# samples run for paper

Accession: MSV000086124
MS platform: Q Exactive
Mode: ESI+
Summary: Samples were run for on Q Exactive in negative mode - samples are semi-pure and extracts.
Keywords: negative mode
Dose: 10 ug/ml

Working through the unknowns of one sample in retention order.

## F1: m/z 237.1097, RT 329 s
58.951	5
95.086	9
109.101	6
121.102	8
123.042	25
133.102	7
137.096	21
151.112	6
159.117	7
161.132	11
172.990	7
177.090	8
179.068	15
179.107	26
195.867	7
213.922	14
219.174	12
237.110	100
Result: Likely formula C11H18O4 ([M+Na]+, ion C11H18NaO4+). Estimated probability 0.81.
Annotated peaks: 237.110: precursor | 179.107: C11H15O2+ loss of H3NaO2 | 179.068: C8H12NaO3+ loss of C3H6O | 177.090: C9H14NaO2+ loss of C2H4O2 | 151.112: C10H15O+ loss of CH3NaO3 | 137.096: C9H13O+ loss of C2H5NaO3 | 133.102: C10H13+ loss of CH5NaO4 | 123.042: C5H8NaO2+ loss of C6H10O2 | 121.102: C9H13+ loss of C2H5NaO4 | 109.101: C8H13+ loss of C3H5NaO4 | 95.086: C7H11+ loss of C4H7NaO4

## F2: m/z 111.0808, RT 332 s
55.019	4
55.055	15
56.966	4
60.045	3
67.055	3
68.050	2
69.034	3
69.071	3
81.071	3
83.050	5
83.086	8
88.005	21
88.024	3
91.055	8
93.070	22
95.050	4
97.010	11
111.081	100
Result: Likely formula C7H10O ([M+H]+, ion C7H11O+). Estimated probability 0.83.
Structure candidates for C7H10O [M+H]+, most likely first: 3-cyclohexene-1-carboxaldehyde, O=CC1CC=CCC1: 10% | not listed: 90%
Annotated peaks: 111.081: precursor | 95.050: C6H7O+ loss of CH4 | 93.070: C7H9+ loss of H2O | 83.086: C6H11+ loss of CO | 83.050: C5H7O+ loss of C2H4 | 81.071: C6H9+ loss of CH2O | 69.071: C5H9+ loss of C2H2O | 69.034: C4H5O+ loss of C3H6 | 67.055: C5H7+ loss of C2H4O | 55.055: C4H7+ loss of C3H4O | 55.019: C3H3O+ loss of C4H8

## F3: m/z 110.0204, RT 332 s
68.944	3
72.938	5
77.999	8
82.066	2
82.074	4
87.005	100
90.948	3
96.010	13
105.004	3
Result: Probably not a sample metabolite as such: magnesium adduct ion, MgC2H4N3O+. Estimated probability 0.92.

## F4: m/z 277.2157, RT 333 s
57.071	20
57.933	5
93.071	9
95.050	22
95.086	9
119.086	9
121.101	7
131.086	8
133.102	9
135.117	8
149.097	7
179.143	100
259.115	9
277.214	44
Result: Tentative composition C18H29O2+. Estimated probability 0.86.
Structure candidates for C18H28O2 [M+H]+, most likely first: CC(=O)OCC1CCC(C)(C)C23CC4CC2C13C4(C)C: 13% | 6,10,14-trimethylpentadeca-5,9,13-triene-2,12-dione, CC(=O)CCC=C(C)CCC=C(C)CC(=O)C=C(C)C: 3% | not listed: 84%
Annotated peaks: 277.214: precursor | 179.143: C12H19O+ loss of C6H10O | 149.097: C10H13O+ loss of C8H16O | 135.117: C10H15+ loss of C8H14O2 | 133.102: C10H13+ loss of C8H16O2 | 131.086: C10H11+ loss of C8H18O2 | 119.086: C9H11+ loss of C9H18O2 | 95.086: C7H11+ loss of C11H18O2 | 95.050: C6H7O+ loss of C12H22O | 93.071: C7H9+ loss of C11H20O2 | 57.071: C4H9+

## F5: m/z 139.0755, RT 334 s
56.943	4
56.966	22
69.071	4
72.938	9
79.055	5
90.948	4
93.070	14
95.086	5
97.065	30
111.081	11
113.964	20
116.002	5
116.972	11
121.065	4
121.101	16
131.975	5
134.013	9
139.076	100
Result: The ion is C8H11O2+.

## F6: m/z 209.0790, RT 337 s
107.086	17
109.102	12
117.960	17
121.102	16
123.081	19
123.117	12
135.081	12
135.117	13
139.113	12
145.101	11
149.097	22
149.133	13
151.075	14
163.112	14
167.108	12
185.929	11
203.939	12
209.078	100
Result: Tentative composition C9H14NaO4+. This ion alone may not settle the call.

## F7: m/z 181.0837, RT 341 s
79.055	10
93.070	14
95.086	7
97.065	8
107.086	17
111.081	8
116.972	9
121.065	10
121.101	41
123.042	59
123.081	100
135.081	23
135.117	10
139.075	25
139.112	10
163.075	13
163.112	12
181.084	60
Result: Tentative composition C8H14NaO3+. The call may need more than this one scan. Estimated probability 0.72.
Annotated peaks: 181.084: precursor | 139.075: C8H11O2+ loss of H3NaO | 123.081: C8H11O+ loss of H3NaO2 | 123.042: C5H8NaO2+ loss of C3H6O | 121.065: C8H9O+ loss of H5NaO2 | 111.081: C7H11O+ loss of CH3NaO2 | 107.086: C8H11+ loss of H3NaO3 | 97.065: C6H9O+ loss of C2H5NaO2 | 95.086: C7H11+ loss of CH3NaO3 | 93.070: C7H9+ loss of CH5NaO3 | 79.055: C6H7+ loss of C2H7NaO3

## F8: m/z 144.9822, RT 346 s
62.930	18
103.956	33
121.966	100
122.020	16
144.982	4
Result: Reads as inorganic or metal-containing ion. Estimated probability 0.80.

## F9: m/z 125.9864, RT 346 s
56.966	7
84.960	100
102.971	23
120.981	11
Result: Probably not a sample metabolite as such: calcium adduct ion, CaC3H4NO2+. Estimated probability 0.65.

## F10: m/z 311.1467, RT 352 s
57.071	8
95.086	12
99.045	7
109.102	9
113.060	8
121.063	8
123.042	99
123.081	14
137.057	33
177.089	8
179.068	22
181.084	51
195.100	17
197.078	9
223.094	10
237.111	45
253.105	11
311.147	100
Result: Likely formula C14H24O6 ([M+Na]+, ion C14H24NaO6+). Estimated probability 0.84.
Annotated peaks: 311.147: precursor | 253.105: C11H18NaO5+ loss of C3H6O | 237.111: C11H18NaO4+ loss of C3H6O2 | 223.094: C10H16NaO4+ loss of C4H8O2 | 197.078: C8H14NaO4+ loss of C6H10O2 | 195.100: C9H16NaO3+ loss of C5H8O3 | 181.084: C8H14NaO3+ loss of C6H10O3 | 179.068: C8H12NaO3+ loss of C6H12O3 | 177.089: C9H14NaO2+ loss of C5H10O4 | 137.057: C6H10NaO2+ loss of C8H14O4 | 123.081: C8H11O+ loss of C6H13NaO5 | 123.042: C5H8NaO2+ loss of C9H16O4 | 121.063: C6H10NaO+ loss of C8H14O5 | 113.060: C6H9O2+ loss of C8H15NaO4 | 109.102: C8H13+ | 99.045: C5H7O2+ | 95.086: C7H11+ | 57.071: C4H9+

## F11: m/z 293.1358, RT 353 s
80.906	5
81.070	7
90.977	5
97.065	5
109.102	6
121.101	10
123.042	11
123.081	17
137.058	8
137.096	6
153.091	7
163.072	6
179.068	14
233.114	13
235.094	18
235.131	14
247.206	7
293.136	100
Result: Tentative composition C14H22NaO5+. Estimated probability 0.75.
Structure candidates for C14H22O5 [M+Na]+, most likely first: 2,2-dimethyl-5-octanoyl-1,3-dioxane-4,6-dione, CCCCCCCC(=O)C1C(=O)OC(C)(C)OC1=O: 10% | not listed: 90%
Annotated peaks: 293.136: precursor | 235.131: C12H20NaO3+ loss of C2H2O2 | 235.094: C11H16NaO4+ loss of C3H6O | 179.068: C8H12NaO3+ loss of C6H10O2 | 137.096: C9H13O+ loss of C5H9NaO4 | 137.058: C6H10NaO2+ loss of C8H12O3 | 123.081: C8H11O+ loss of C6H11NaO4 | 123.042: C5H8NaO2+ loss of C9H14O3 | 121.101: C9H13+ loss of C5H9NaO5 | 109.102: C8H13+ loss of C6H9NaO5 | 97.065: C6H9O+ loss of C8H13NaO4 | 81.070: C6H9+

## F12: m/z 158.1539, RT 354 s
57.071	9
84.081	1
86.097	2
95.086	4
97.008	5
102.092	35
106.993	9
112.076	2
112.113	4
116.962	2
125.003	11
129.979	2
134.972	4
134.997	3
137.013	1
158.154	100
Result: Likely formula C9H19NO ([M+H]+, ion C9H20NO+). Estimated probability 0.80.
Annotated peaks: 158.154: precursor | 112.113: C7H14N+ loss of C2H6O | 102.092: C5H12NO+ loss of C4H8 | 95.086: C7H11+ loss of C2H9NO | 86.097: C5H12N+ loss of C4H8O | 84.081: C5H10N+ loss of C4H10O | 57.071: C4H9+ loss of C5H11NO

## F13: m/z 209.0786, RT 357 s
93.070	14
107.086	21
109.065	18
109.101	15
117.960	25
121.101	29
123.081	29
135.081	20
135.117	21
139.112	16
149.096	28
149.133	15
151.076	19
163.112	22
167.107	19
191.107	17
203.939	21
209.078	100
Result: Small ions: 109.101 C8H13+, 109.065 C7H9O+, 107.086 C8H11+, 93.070 C7H9+.

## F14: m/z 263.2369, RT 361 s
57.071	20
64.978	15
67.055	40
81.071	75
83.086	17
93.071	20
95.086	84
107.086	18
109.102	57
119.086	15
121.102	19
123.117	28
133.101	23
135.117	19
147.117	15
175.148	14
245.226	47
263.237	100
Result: The ion is C18H31O+. Likely class: Fatty Acyls. Estimated probability 1.00.
Annotated peaks: 263.237: precursor | 175.148: C13H19+ loss of C5H12O | 147.117: C11H15+ loss of C7H16O | 135.117: C10H15+ loss of C8H16O | 133.101: C10H13+ loss of C8H18O | 123.117: C9H15+ loss of C9H16O | 121.102: C9H13+ loss of C9H18O | 119.086: C9H11+ loss of C9H20O | 109.102: C8H13+ loss of C10H18O | 107.086: C8H11+ loss of C10H20O | 95.086: C7H11+ loss of C11H20O | 93.071: C7H9+ loss of C11H22O | 83.086: C6H11+ loss of C12H20O | 81.071: C6H9+ loss of C12H22O | 67.055: C5H7+ loss of C13H24O | 57.071: C4H9+

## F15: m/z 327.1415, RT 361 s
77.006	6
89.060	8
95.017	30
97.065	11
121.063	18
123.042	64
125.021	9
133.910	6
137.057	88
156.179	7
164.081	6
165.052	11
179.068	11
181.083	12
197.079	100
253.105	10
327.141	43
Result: Likely formula C14H24O7 ([M+Na]+, ion C14H24NaO7+). Estimated probability 0.85.
Annotated peaks: 327.141: precursor | 253.105: C11H18NaO5+ loss of C3H6O2 | 197.079: C8H14NaO4+ loss of C6H10O3 | 181.083: C8H14NaO3+ loss of C6H10O4 | 179.068: C8H12NaO3+ loss of C6H12O4 | 165.052: C7H10NaO3+ loss of C7H14O4 | 137.057: C6H10NaO2+ loss of C8H14O5 | 125.021: C4H6NaO3+ | 123.042: C5H8NaO2+ | 121.063: C6H10NaO+ | 97.065: C6H9O+ | 89.060: C4H9O2+
